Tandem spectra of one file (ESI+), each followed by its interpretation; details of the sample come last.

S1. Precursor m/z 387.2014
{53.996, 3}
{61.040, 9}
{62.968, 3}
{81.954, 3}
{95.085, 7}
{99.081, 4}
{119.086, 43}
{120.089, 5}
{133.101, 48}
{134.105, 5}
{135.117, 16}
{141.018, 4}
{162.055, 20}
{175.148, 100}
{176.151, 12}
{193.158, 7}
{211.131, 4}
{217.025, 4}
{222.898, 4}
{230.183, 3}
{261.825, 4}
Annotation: Main product ions: 175.148 C13H19+, 133.101 C10H13+, 119.086 C9H11+. Ion C19H31O8+, likely [M+H]+ of C19H30O8; structure open. Confidence 0.80. RT 2.1 min.

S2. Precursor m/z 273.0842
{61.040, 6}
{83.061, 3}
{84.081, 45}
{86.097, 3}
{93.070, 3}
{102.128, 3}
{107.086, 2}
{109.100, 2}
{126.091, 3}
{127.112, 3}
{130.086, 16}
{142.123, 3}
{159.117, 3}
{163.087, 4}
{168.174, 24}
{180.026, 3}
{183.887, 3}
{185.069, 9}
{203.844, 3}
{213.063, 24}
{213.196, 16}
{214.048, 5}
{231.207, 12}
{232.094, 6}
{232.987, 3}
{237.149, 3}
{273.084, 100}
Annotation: Neutral losses: C2H4O2 to 213.063. Tentative composition C12H14N2NaO4+. This scan alone may not settle the call. Confidence 0.88. RT 2.0 min.

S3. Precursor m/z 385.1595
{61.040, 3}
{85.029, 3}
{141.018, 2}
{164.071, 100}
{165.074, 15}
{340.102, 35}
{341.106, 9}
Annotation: Neutral losses: C2H7N to 340.102. Fragments: 340.102 C15H18NO8+, 164.071 C9H10NO2+. Tentative composition C17H25N2O8+. Confidence 0.68. RT 1.9 min.

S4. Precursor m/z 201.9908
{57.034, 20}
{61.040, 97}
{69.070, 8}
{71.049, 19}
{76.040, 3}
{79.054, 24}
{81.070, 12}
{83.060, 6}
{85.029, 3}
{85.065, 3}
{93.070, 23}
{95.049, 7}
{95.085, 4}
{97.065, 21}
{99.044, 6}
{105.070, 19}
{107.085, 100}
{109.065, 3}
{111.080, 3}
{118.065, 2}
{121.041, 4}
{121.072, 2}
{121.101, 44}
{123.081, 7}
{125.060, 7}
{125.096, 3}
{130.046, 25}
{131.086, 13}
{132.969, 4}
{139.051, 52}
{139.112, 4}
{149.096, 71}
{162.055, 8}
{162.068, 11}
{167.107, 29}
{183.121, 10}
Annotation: No formula scored well. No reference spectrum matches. RT 2.0 min.

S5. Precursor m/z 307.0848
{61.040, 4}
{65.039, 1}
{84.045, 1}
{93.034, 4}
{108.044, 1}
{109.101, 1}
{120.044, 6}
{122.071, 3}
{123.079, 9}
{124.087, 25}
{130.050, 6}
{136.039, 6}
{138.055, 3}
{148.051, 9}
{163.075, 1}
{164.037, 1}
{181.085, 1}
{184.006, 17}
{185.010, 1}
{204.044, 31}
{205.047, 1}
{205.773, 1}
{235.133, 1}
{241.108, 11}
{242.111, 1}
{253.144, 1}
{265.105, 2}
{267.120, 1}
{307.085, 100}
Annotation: Assigned ions: 204.044 C6H10N3O3S+, 124.087 C6H10N3+. Likely Cc1cc(C)nc(NS(=O)(=O)c2ccc(NC=O)cc2)n1 (C13H14N4O3S, [M+H]+). Likely class: Benzene and substituted derivatives. Confidence 0.72. RT 2.0 min.
Structure candidates for C13H14N4O3S [M+H]+, most likely first: Cc1cc(C)nc(NS(=O)(=O)c2ccc(NC=O)cc2)n1: 72%; something else: 28%

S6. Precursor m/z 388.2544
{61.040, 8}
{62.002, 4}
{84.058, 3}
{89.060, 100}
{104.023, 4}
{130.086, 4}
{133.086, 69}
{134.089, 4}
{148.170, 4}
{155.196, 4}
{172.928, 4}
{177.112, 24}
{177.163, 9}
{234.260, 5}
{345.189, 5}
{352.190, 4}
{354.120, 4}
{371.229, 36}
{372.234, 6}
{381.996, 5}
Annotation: Low-mass fragments fit 89.060 C4H9O2+. Often a marker: 89.060 (polyethylene glycol unit); isomers are possible. No formula scored well. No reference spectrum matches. RT 2.0 min.

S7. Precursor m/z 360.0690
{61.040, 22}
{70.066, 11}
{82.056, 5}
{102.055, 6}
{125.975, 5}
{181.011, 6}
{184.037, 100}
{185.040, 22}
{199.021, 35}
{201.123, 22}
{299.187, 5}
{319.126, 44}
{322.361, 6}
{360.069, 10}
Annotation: Neutral losses: C6H8O6 to 184.037. Assigned ions: 199.021 C6H8NaO6+, 184.037 C9H7NNaO2+, 102.055 C4H8NO2+, 70.066 C4H8N+. Tentative composition C15H15NNaO8+. Confidence 0.51. RT 2.0 min.

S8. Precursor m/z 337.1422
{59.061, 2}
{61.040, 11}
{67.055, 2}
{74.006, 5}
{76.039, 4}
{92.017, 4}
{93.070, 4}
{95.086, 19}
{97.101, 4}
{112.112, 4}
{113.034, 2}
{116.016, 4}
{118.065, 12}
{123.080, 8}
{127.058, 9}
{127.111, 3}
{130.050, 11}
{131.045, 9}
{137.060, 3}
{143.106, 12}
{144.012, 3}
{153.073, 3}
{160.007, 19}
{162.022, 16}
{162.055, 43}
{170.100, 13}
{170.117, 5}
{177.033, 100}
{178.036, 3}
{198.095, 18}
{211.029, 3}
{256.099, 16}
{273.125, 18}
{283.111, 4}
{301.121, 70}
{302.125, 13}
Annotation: Neutral losses: 2 H2O to 301.121, CH2O2 + H2O to 273.125. Low-mass fragments fit 130.050 C5H8NO3+, 118.065 C8H8N+, 95.086 C7H11+. Tentative formulas, best first: C13H25N2O6S+ 0.34. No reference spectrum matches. RT 2.0 min.

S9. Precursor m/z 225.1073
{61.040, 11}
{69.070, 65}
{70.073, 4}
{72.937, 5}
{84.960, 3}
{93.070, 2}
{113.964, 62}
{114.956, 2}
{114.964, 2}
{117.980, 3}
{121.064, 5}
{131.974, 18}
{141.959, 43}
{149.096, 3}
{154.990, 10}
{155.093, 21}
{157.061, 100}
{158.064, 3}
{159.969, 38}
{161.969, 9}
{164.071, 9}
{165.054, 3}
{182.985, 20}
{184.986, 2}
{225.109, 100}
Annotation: Low-mass fragments fit 69.070 C5H9+. No formula scored well. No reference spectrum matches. RT 1.9 min.

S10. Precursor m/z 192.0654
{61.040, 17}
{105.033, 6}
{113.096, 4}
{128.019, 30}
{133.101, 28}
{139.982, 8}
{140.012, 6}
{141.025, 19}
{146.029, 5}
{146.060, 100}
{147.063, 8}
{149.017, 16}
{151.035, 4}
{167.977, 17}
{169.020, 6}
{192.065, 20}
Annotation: Neutral losses: CH2O2 to 146.060. Peaks explained: 146.060 C9H8NO+, 105.033 C7H5O+. Ion C10H10NO3+, likely [M+H]+ of C10H9NO3; structure open. Much of the strong signal is not assigned to this ion. RT 1.9 min.

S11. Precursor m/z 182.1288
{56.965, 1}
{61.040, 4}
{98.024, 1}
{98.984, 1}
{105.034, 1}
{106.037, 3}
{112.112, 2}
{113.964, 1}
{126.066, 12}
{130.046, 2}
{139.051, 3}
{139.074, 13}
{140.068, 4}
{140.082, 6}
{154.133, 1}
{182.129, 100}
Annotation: Neutral losses: C3H6 to 140.082, C4H8 to 126.066. Fragments: 140.082 C6H10N3O+, 126.066 C5H8N3O+. Ion C9H16N3O+, likely [M+H]+ of C9H15N3O; structure open. Confidence 0.86. RT 2.1 min.

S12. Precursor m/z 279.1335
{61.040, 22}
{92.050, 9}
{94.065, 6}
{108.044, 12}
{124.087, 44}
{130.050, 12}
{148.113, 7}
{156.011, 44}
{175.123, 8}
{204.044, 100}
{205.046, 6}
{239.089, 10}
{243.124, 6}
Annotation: Tentative composition C14H19N2O4+. Another ion of the same compound would help confirm this. RT 2.0 min.

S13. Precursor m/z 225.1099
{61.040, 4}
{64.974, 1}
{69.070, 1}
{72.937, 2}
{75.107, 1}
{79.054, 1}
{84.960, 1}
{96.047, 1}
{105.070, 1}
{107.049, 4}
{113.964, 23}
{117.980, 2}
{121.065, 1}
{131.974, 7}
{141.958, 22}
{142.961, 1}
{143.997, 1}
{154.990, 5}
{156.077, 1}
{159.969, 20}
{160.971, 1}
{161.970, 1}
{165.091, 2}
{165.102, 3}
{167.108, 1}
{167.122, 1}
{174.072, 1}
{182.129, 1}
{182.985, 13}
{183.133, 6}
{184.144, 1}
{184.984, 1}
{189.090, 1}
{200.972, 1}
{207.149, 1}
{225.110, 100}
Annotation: Ion formula C10H18NaO4+; adduct and structure open. Another ion of the same compound would help confirm this. RT 2.1 min.

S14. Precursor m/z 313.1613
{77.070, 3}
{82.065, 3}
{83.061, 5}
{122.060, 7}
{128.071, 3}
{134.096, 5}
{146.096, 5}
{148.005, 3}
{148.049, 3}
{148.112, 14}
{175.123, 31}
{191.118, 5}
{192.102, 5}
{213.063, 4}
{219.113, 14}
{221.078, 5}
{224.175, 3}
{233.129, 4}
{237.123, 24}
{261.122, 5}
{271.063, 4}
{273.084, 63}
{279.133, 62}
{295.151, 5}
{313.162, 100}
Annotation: Low-mass fragments fit 146.096 C10H12N+, 134.096 C9H12N+, 83.061 C4H7N2+. No formula scored well. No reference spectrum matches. RT 2.0 min.

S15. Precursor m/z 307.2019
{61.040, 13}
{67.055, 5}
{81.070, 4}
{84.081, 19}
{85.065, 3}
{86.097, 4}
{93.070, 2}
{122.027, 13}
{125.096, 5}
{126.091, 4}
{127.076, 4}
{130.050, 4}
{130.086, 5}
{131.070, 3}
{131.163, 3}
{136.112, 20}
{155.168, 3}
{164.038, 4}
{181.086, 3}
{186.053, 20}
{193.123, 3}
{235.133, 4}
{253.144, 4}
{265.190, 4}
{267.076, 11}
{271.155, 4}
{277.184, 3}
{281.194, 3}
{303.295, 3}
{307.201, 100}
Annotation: Tentative composition C17H27N2O3+. Another ion of the same compound would help confirm this. Confidence 0.82. RT 1.9 min.

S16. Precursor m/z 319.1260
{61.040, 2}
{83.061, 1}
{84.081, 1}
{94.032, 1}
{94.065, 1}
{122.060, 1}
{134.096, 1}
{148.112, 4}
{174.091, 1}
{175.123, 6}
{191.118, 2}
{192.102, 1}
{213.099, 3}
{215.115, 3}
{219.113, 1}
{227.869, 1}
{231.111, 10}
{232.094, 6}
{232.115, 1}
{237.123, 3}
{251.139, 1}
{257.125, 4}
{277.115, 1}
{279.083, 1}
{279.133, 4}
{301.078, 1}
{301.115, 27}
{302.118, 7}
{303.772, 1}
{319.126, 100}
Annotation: Neutral losses: H2O to 301.115. Assigned ions: 301.115 C14H18N2NaO4+, 257.125 C13H18N2NaO2+, 232.094 C11H15NNaO3+, 231.111 C11H16N2NaO2+, 175.123 C11H15N2+, 148.112 C10H14N+. Ion C14H20N2NaO5+, likely [M+Na]+ of C14H20N2O5; structure open. Likely class: Carboxylic acids and derivatives. Confidence 0.86. RT 2.0 min.
Structure candidates for C14H20N2O5 [M+Na]+, most likely first: CC(=O)NC(CCCCn1c(C=O)ccc1CO)C(=O)O (in silico): 16%; CC=CC1CC(C(=O)O)N2C(=O)CC(O)C(NC(C)=O)C12: 7%; CC(=O)NC(CCCC[n+]1cc([O-])ccc1CO)C(=O)O: 3%; something else: 74%

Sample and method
Species: Rattus norvegicus
Mass spectrometer: Q Exactive
Study design: Rat plasma and urine were profiled by untargeted LC-MS/MS to study gut microbiome metabolites that are cleared by renal organic anion transporters. The runs include plasma and urine samples from rats, blanks, standard mixes, resuspension solvent and wash runs.
Preparation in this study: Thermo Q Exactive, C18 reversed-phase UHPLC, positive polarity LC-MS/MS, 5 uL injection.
Run details: material: urine; method: C18 RP-UHPLC, Q Exactive, positive mode
Accession: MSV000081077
